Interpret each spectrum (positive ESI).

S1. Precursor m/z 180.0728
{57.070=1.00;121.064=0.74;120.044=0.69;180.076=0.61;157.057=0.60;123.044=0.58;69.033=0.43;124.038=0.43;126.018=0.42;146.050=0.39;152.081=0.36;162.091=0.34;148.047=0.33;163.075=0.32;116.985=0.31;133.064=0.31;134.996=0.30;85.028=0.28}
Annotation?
Ion formula probably C10H11O3+. The selected precursor is its M+1 isotope peak. RT 0.3 min.

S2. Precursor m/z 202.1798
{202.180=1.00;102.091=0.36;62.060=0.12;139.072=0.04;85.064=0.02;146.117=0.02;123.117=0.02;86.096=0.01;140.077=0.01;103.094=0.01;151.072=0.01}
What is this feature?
[M+H]+ of C11H23NO2, probably 4-Hydroxy-1-(2-hydroxyethyl)-2,2,6,6-tetramethylpiperidine, CC1(C)CC(O)CC(C)(C)N1CCO. RT 0.3 min.
Possible structures for C11H23NO2 [M+H]+ (probability): 4-Hydroxy-1-(2-hydroxyethyl)-2,2,6,6-tetramethylpiperidine, CC1(C)CC(O)CC(C)(C)N1CCO: 0.78; 1-(2-hydroxyethyl)-2,2,5,6-tetramethylpiperidin-4-ol, CC1C(O)CC(C)(C)N(CCO)C1C: 0.04; 1-(2-hydroxyethyl)-2,2,5,5-tetramethylpiperidin-4-ol, CC1(C)CN(CCO)C(C)(C)CC1O: 0.04; other: 0.14
Assigned peaks: 62.060 = C2H8NO+; 85.064 = C5H9O+; 102.091 = C5H12NO+; 123.117 = C9H15+ (C2H9NO2 lost); 146.117 = C7H16NO2+ (C4H8 lost); 202.180 = C11H24NO2+ (precursor)

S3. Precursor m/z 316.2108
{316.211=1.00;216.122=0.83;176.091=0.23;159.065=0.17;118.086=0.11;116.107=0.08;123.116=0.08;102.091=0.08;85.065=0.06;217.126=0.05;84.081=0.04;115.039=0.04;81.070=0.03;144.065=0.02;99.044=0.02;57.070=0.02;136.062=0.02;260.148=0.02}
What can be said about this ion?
[M+H]+ of C16H29NO5; best candidate, uncertain: COC(=O)CCC(=O)OCCN1C(C)(C)CC(O)CC1(C)C. RT 0.3 min.
Possible structures for C16H29NO5 [M+H]+ (probability): COC(=O)CCC(=O)OCCN1C(C)(C)CC(O)CC1(C)C: 0.64; C=C(CC(=O)OC)OOCCN1C(C)(C)CC(O)CC1(C)C: 0.06; COC(=O)CCC(=O)OCCN1C(C)(C)CCC(O)C1(C)C: 0.03; other: 0.27
Assigned peaks: 84.081 = C5H10N+; 85.065 = C5H9O+; 102.091 = C5H12NO+; 115.039 = C5H7O3+; 116.107 = C6H14NO+; 118.086 = C5H12NO2+; 123.116 = C9H15+; 159.065 = C7H11O4+; 176.091 = C7H14NO4+; 216.122 = C10H18NO4+; 316.211 = C16H30NO5+ (precursor)

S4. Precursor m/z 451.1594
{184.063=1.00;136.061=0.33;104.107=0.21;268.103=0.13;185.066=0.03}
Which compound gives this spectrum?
Fragments with one fitting formula: 136.061 C5H6N5+, 104.107 C5H14NO+. RT 0.3 min.

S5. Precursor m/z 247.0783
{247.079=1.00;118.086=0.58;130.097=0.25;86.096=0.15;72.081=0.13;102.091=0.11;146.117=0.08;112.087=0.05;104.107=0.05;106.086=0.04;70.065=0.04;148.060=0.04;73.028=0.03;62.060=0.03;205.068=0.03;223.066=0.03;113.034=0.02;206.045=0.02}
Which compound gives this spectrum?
Fragments with one fitting formula: 112.087 C5H10N3+, 73.028 C3H5O2+, 72.081 C4H10N+, 70.065 C4H8N+. RT 0.3 min.

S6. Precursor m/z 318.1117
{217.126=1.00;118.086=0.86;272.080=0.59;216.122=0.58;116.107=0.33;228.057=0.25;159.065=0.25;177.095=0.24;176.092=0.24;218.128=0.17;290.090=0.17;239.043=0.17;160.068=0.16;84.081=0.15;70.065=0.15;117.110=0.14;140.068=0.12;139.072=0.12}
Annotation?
Fragments with one fitting formula: 159.065 C7H11O4+, 118.086 C5H12NO2+, 116.107 C6H14NO+, 84.081 C5H10N+, 70.065 C4H8N+. RT 0.3 min.

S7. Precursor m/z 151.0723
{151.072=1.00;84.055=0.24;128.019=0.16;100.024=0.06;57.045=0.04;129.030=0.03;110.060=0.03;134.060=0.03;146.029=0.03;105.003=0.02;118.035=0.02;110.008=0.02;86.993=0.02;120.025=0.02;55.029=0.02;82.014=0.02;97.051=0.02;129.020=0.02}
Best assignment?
Fragments with one fitting formula: 110.060 C6H8NO+, 97.051 C3H5N4+, 84.055 C3H6N3+, 57.045 C2H5N2+. RT 0.3 min.

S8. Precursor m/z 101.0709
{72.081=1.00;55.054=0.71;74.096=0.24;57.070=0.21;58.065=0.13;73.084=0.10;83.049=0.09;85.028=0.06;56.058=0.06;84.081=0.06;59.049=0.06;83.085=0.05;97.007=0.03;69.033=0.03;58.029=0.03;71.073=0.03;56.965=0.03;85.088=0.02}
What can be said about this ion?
Ion C4H9N2O+, likely [M+H]+ of C4H8N2O; structure open. RT 0.2 min.

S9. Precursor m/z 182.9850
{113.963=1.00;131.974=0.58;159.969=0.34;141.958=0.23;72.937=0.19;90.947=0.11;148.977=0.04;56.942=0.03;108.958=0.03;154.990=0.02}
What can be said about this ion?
Likely inorganic or metal-containing ion. RT 0.2 min.

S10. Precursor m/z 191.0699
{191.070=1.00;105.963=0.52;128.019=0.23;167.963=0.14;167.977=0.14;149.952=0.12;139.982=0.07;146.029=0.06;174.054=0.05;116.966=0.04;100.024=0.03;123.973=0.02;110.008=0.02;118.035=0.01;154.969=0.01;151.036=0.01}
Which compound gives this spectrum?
Ion formula probably C11H11O3+. A better scan would help confirm this. Some main peaks are unassigned, so the spectrum may be mixed. RT 0.2 min.

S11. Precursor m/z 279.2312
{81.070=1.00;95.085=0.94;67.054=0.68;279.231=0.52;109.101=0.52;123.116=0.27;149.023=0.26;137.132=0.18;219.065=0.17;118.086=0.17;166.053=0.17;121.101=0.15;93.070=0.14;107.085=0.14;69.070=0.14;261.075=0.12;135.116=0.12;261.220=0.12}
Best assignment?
Precursor loses H2O to 261.220. Fragments with one fitting formula: 137.132 C10H17+, 135.116 C10H15+, 123.116 C9H15+, 109.101 C8H13+, 107.085 C8H11+, 95.085 C7H11+, 93.070 C7H9+, 81.070 C6H9+, 69.070 C5H9+, 67.054 C5H7+. RT 0.3 min.

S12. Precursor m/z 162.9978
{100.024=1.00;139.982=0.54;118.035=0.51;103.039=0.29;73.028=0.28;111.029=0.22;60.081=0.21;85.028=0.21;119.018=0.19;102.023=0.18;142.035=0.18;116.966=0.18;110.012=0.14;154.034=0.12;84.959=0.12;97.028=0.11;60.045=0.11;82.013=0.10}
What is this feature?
Likely inorganic or metal-containing ion. A better scan would help confirm this. RT 0.2 min.

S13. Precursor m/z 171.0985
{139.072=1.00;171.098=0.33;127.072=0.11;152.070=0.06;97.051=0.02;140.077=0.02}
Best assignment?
[M+H]+ of C5H10N6O, probably 2-N-(methoxymethyl)-1,3,5-triazine-2,4,6-triamine, COCNc1nc(N)nc(N)n1. RT 0.3 min.
Possible structures for C5H10N6O [M+H]+ (probability): 2-N-(methoxymethyl)-1,3,5-triazine-2,4,6-triamine, COCNc1nc(N)nc(N)n1: 0.73; other: 0.27

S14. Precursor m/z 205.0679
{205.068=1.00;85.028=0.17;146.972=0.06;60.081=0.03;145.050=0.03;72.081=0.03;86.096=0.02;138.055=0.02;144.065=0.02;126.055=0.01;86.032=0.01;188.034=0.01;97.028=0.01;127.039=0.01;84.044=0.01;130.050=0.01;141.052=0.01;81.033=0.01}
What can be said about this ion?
Fragments with one fitting formula: 138.055 C7H8NO2+, 130.050 C5H8NO3+, 126.055 C6H8NO2+, 84.044 C4H6NO+. RT 0.3 min.

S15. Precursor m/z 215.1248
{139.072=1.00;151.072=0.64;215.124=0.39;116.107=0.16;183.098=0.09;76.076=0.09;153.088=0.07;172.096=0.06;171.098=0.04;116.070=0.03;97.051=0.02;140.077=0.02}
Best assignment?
[M+H]+ of C7H14N6O2; best candidate, uncertain: 2-N,4-N-bis(methoxymethyl)-1,3,5-triazine-2,4,6-triamine, COCNc1nc(N)nc(NCOC)n1. RT 0.3 min.
Possible structures for C7H14N6O2 [M+H]+ (probability): 2-N,4-N-bis(methoxymethyl)-1,3,5-triazine-2,4,6-triamine, COCNc1nc(N)nc(NCOC)n1: 0.67; 2-N,2-N-bis(methoxymethyl)-1,3,5-triazine-2,4,6-triamine, COCN(COC)c1nc(N)nc(N)n1: 0.10; other: 0.23
Assigned peaks: 76.076 = C3H10NO+; 183.098 = C6H11N6O+ (CH4O lost); 215.124 = C7H15N6O2+ (precursor)

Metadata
Organism: Alternaria
MS platform: Q Exactive
Time: 3 weeks
Material: fungal culture extract
Extract: ethyl acetate
Method: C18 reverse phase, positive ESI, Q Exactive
Study: Chemical and Genetic Fungal Diversity
Tags: LCMS, ALTERNARIA
